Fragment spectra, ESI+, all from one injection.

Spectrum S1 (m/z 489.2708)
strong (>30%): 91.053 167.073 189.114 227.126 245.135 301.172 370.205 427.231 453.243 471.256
No annotation. Retention 4.5 min.

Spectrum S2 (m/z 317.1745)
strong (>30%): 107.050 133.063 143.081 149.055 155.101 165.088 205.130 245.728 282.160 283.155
Best ion formula, uncertain: C19H25O4+. Much of the strong signal is not assigned to this ion. Retention 3.3 min.

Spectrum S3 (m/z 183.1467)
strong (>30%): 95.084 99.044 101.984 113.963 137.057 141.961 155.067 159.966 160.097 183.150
No confident match or formula. Retention 3.9 min.

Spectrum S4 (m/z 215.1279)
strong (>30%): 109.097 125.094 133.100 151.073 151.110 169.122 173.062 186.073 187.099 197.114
Best ion formula, uncertain: C11H19O4+. Much of the strong signal is not assigned to this ion. Retention 3.9 min.

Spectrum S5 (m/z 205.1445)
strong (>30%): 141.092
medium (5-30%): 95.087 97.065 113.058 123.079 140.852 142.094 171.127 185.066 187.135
Likely formula C10H20O4 ([M+H]+, ion C10H21O4+). A better scan would help confirm this. (p = 0.85). Retention 2.8 min.
Peak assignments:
97.065: C6H9O+
141.092: C8H13O2+ (C2H8O2 lost)

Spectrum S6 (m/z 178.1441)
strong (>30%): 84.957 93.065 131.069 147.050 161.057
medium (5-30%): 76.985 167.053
Best ion formula, uncertain: C8H20NO3+. Another ion of the same compound would help confirm this. Much of the strong signal is not assigned to this ion. Retention 2.9 min.

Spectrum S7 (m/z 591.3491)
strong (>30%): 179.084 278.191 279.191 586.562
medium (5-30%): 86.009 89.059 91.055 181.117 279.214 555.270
Low-mass fragments fit 89.059 C4H9O2+. Often a marker: 89.059 (polyethylene glycol unit); isomers are possible. Retention 4.2 min.

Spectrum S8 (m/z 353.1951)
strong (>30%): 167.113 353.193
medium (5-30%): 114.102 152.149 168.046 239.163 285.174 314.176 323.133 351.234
Best ion formula, uncertain: C17H30NaO6+. Another ion of the same compound would help confirm this. Much of the strong signal is not assigned to this ion. Retention 4.9 min.

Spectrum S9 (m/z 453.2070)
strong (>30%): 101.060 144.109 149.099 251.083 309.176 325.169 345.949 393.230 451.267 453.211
Low-mass fragments fit 101.060 C5H9O2+. Retention 4.3 min.

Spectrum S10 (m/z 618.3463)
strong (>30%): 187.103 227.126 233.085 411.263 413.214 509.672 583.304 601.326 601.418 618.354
No annotation. Retention 5.3 min.

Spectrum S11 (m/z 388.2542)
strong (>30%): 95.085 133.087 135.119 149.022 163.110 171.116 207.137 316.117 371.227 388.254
[M+NH4]+ of C16H34O9; best candidate, uncertain: Octaethylene glycol, OCCOCCOCCOCCOCCOCCOCCOCCO. Retention 2.5 min.

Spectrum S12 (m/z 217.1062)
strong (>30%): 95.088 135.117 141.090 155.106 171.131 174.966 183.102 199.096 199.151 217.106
Best ion formula, uncertain: C10H17O5+. A better scan would help confirm this. Retention 1.5 min.

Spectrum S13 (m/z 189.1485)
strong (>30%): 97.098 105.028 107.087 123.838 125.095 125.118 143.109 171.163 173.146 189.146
Best ion formula, uncertain: C10H21O3+. This spectrum alone may not be enough to confirm it. Much of the strong signal is not assigned to this ion. Retention 4.1 min.

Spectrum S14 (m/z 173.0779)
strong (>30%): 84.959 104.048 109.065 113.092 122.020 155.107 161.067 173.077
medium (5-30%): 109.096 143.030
No confident match or formula. Retention 1.8 min.

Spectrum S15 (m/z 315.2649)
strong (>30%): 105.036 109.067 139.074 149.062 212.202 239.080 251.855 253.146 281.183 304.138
Composition C17H35N2O3+; not identified further. A better scan would help confirm this. Much of the strong signal is not assigned to this ion. Retention 4.1 min.

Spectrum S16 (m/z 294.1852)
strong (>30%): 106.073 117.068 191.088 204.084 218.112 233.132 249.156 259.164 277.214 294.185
Best ion formula, uncertain: C20H24NO+. Much of the strong signal is not assigned to this ion. Retention 4.3 min.

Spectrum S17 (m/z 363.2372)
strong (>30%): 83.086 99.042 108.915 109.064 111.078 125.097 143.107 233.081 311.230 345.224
Low-mass fragments fit 125.097 C8H13O+, 83.086 C6H11+. Retention 3.8 min.

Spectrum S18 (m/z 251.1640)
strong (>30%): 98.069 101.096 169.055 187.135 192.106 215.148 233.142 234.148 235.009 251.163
Low-mass fragments fit 101.096 C6H13O+. Retention 3.5 min.

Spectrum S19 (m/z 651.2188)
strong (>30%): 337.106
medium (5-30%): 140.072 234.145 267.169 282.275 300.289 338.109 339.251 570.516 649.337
Unassigned. Retention 5.7 min.

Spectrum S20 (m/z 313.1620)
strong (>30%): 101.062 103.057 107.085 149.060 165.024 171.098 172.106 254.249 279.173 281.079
Losses from the precursor: H2S to 279.173. Low-mass fragments fit 107.085 C8H11+. Retention 4.2 min.

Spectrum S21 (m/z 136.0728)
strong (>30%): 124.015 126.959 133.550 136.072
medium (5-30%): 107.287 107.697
Best ion formula, uncertain: C6H11NNaO+. Another ion of the same compound would help confirm this. Much of the strong signal is not assigned to this ion. Retention 1.4 min.

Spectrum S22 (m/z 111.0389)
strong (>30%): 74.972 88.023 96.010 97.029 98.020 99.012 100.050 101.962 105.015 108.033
Unknown. Retention 2.4 min.

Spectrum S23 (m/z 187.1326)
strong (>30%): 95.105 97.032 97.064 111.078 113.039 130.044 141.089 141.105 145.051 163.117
Best ion formula, uncertain: C10H19O3+. Another ion of the same compound would help confirm this. Much of the strong signal is not assigned to this ion. Retention 2.8 min.

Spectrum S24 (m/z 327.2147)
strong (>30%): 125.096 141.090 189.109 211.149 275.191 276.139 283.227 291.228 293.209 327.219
Low-mass fragments fit 125.096 C8H13O+. Retention 4.5 min.

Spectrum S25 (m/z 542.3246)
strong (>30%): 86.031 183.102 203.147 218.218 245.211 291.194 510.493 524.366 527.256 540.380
Best ion formula, uncertain: C26H50NNaO7P+. Another ion of the same compound would help confirm this. Much of the strong signal is not assigned to this ion. Retention 5.9 min.

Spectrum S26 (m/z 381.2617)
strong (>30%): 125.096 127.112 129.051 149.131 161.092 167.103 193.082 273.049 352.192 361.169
Low-mass fragments fit 161.092 C6H13N2O3+, 127.112 C8H15O+, 125.096 C8H13O+. Retention 5.3 min.

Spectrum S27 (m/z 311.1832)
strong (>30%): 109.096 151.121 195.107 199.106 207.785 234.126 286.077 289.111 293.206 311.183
Unknown. Retention 3.4 min.

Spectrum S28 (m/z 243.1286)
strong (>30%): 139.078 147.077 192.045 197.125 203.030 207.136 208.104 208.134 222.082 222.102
No annotation. Retention 2.5 min.

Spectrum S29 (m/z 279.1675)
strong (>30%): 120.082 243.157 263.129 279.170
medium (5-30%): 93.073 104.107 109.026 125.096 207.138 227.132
Low-mass fragments fit 125.096 C8H13O+, 104.107 C5H14NO+. Often a marker: 104.107 (choline); isomers are possible. Retention 2.7 min.

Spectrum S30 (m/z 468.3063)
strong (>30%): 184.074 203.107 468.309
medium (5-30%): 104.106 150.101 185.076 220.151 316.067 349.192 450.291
Low-mass fragments fit 104.106 C5H14NO+. Often a marker: 104.106 (choline); isomers are possible. Retention 5.5 min.

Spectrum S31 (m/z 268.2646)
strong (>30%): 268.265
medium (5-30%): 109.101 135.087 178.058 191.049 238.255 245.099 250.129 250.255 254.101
Losses from the precursor: H2O to 250.255, CH2O to 238.255. Low-mass fragments fit 109.101 C8H13+. Retention 5.4 min.

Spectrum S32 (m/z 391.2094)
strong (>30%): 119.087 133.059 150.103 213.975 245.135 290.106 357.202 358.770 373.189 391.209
Best ion formula, uncertain: C20H32NaO6+. Much of the strong signal is not assigned to this ion. Retention 3.8 min.

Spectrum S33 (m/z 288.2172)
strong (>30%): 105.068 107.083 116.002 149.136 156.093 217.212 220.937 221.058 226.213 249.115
Best ion formula, uncertain: C15H30NO4+. Much of the strong signal is not assigned to this ion. Retention 4.6 min.

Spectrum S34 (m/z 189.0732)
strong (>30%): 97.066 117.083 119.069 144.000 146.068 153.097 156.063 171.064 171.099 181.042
Losses from the precursor: HCl to 153.097, HNCO to 146.068. Retention 1.5 min.

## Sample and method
Organism: Homo sapiens
Instrument: maXis
Study design: Skin swabs from a single volunteer were collected at psoriasis lesions and at nearby healthy skin to compare skin metabolites. The design is a pilot observational comparison of lesional versus healthy skin, with blanks and empty swabs.
Sample: extract: ethanol-water (1:1); clinical group: psoriasis; method: C18 reverse phase, ESI positive, maXis; material: skin swab
Project: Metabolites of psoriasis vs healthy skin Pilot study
